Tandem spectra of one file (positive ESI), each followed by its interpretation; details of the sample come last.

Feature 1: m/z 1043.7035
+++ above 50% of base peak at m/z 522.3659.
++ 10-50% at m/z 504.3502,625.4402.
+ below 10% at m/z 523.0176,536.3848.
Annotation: Composition C52H105N2O14P2+; not identified further. A better scan would help confirm this. Much of the strong signal is not assigned to this ion. Retention time: 7.8 min.

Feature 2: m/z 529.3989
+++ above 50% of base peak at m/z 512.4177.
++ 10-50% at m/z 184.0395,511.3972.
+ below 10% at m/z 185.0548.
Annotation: Ion formula probably C32H53N2O4+. A better scan would help confirm this. Much of the strong signal is not assigned to this ion. Retention time: 7.9 min.

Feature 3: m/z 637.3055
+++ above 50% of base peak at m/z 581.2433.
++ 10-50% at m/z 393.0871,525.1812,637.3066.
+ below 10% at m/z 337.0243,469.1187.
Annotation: Ion formula probably C33H51O8P2+. This ion alone may not settle the call. Retention time: 7.9 min.
Assigned peaks: 337.0243 C11H15O8P2+ | 393.0871 C15H23O8P2+ | 469.1187 C21H27O8P2+ | 525.1812 C25H35O8P2+ | 581.2433 C29H43O8P2+ (C4H8 lost) | 637.3066 C33H51O8P2+ (precursor)

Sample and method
Instrument: LTQ Velos ETD
Sample: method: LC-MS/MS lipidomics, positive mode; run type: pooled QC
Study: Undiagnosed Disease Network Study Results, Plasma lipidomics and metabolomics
